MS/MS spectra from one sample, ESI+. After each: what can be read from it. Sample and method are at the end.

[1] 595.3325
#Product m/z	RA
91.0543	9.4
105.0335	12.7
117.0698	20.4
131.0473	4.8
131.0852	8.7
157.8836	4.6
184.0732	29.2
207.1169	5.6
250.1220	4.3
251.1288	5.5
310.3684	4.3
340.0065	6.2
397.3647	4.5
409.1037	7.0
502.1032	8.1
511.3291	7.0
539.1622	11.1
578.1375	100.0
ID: Small ions: 131.0852 C10H11+, 117.0698 C9H9+, 91.0543 C7H7+. No confident formula. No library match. Eluted at 27.9 min.

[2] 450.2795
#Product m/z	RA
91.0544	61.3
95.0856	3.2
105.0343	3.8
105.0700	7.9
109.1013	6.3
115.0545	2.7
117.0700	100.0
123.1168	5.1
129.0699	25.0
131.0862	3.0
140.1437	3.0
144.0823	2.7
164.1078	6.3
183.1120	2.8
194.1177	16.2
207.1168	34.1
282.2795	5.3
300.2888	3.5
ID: Small ions: 164.1078 C10H14NO+, 129.0699 C10H9+, 123.1168 C9H15+, 117.0700 C9H9+, 109.1013 C8H13+, 105.0700 C8H9+, 91.0544 C7H7+. No confident formula. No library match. Eluted at 27.9 min.

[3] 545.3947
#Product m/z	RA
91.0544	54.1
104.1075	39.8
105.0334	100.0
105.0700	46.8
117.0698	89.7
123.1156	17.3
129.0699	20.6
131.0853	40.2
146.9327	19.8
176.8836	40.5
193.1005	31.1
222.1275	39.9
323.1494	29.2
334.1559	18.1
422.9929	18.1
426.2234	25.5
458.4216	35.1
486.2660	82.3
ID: Best ion formula, uncertain: C32H53N2O5+. Confidence 0.70. Eluted at 27.9 min.
Fragment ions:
  222.1275: C16H16N+
  193.1005: C15H13+
  131.0853: C10H11+
  129.0699: C10H9+
  117.0698: C9H9+
  105.0700: C8H9+
  105.0334: C7H5O+
  104.1075: C5H14NO+
  91.0544: C7H7+

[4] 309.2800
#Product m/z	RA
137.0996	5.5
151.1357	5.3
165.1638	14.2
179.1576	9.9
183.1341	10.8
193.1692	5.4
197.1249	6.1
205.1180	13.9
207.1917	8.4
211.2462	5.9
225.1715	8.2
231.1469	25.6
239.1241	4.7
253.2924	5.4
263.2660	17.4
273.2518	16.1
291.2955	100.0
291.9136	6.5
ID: Best ion formula, uncertain: C20H37O2+. This scan alone may not settle the call. Much of the strong signal is not assigned to this ion. Eluted at 28.0 min.

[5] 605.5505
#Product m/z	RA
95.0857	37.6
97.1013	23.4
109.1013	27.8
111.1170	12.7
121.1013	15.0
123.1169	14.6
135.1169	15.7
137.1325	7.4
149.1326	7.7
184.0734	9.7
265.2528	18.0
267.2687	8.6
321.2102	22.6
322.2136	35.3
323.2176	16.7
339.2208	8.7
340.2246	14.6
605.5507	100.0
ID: Best ion formula, uncertain: C39H73O4+. Confidence 0.85. Eluted at 28.0 min.
Fragment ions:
  605.5507: precursor
  267.2687: C18H35O+
  265.2528: C18H33O+
  184.0734: C9H12O4+•
  149.1326: C11H17+
  137.1325: C10H17+
  135.1169: C10H15+
  123.1169: C9H15+
  121.1013: C9H13+
  111.1170: C8H15+
  109.1013: C8H13+
  97.1013: C7H13+
  95.0857: C7H11+

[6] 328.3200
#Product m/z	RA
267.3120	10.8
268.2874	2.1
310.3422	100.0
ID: Best ion formula, uncertain: C20H42NO2+. Much of the strong signal is not assigned to this ion. Eluted at 28.0 min.

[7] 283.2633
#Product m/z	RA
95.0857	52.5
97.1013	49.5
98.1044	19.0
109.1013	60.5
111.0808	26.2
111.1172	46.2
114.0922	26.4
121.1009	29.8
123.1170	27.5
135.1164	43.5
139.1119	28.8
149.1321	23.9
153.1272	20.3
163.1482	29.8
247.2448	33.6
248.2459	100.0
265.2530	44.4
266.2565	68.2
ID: Likely formula C18H34O2 ([M+H]+, ion C18H35O2+). Confidence 0.74. Eluted at 28.0 min.
Fragment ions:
  265.2530: C18H33O+ loss of H2O
  153.1272: C10H17O+
  149.1321: C11H17+
  139.1119: C9H15O+
  135.1164: C10H15+
  123.1170: C9H15+
  121.1009: C9H13+
  111.1172: C8H15+
  111.0808: C7H11O+
  109.1013: C8H13+
  97.1013: C7H13+
  95.0857: C7H11+

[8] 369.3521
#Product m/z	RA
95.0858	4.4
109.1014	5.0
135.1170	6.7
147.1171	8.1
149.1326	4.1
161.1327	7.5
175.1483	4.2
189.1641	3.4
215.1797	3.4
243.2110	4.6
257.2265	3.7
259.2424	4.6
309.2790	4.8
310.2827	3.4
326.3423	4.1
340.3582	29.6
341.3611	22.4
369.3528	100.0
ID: Best ion formula, uncertain: C27H45+. Eluted at 28.2 min.

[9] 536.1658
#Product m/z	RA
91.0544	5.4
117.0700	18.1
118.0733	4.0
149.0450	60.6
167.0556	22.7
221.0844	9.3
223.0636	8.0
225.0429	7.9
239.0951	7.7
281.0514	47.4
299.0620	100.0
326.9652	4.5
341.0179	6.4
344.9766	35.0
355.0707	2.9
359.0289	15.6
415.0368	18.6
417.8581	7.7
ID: Small ions: 117.0700 C9H9+, 91.0544 C7H7+. No confident formula. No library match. Eluted at 28.2 min.

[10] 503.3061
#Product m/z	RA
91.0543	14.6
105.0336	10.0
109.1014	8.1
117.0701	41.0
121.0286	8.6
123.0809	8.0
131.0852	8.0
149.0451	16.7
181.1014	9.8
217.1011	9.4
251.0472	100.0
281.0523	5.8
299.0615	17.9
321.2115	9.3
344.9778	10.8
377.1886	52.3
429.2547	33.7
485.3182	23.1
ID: Small ions: 131.0852 C10H11+, 123.0809 C8H11O+, 117.0701 C9H9+, 109.1014 C8H13+, 91.0543 C7H7+. No confident formula. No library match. Eluted at 28.3 min.

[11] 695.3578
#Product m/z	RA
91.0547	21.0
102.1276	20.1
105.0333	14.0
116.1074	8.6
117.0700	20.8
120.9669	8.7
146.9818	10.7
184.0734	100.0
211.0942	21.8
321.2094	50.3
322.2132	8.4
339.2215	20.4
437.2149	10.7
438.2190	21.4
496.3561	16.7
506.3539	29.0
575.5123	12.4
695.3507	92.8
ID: Small ions: 117.0700 C9H9+, 116.1074 C6H14NO+, 102.1276 C6H16N+, 91.0547 C7H7+. No confident formula. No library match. Eluted at 28.3 min.

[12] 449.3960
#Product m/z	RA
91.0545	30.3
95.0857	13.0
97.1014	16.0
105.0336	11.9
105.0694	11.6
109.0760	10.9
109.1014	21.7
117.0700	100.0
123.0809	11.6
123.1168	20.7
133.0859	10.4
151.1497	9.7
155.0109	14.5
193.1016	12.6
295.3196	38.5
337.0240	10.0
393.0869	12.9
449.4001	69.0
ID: Small ions: 123.1168 C9H15+, 123.0809 C8H11O+, 117.0700 C9H9+, 109.1014 C8H13+, 109.0760 C6H9N2+, 105.0694 C8H9+, 97.1014 C7H13+, 95.0857 C7H11+, 91.0545 C7H7+. No confident formula. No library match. Eluted at 28.5 min.

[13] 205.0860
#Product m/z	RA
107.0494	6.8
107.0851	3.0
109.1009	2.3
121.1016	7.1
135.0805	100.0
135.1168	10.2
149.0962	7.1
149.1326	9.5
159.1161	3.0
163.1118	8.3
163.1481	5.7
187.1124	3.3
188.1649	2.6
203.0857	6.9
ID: Best ion formula, uncertain: C12H13O3+. Confidence 0.51. Eluted at 28.6 min.
Fragment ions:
  149.0962: C10H13O+ loss of C2O2
  135.0805: C9H11O+ loss of C3H2O2
  121.1016: C9H13+ loss of C3O3
  107.0494: C7H7O+ loss of C5H6O2

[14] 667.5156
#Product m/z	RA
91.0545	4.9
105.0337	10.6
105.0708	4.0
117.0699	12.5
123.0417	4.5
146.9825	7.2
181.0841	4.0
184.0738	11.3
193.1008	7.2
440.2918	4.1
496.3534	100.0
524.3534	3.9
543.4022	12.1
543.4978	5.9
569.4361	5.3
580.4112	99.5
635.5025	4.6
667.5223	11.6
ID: Small ions: 117.0699 C9H9+. Tentative formulas, best first: C36H73N2NaO5P+ (91% of fragment height). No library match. Eluted at 28.7 min.

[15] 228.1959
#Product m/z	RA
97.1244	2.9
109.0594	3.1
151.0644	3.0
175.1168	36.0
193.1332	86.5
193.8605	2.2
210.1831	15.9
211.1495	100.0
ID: The ion is C13H26NO2+. This scan alone may not settle the call. Much of the strong signal is not assigned to this ion. Eluted at 28.7 min.

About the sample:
Source: Homo sapiens
Acquired on: LTQ Orbitrap Velos
Sample: time: 36 h; material: primary human airway epithelial cells; extract: MPLEx chloroform/methanol, lipid phase; treatment: mock infection; method: lipidomics, positive mode, LC-MS/MS, LTQ Orbitrap Velos
Study: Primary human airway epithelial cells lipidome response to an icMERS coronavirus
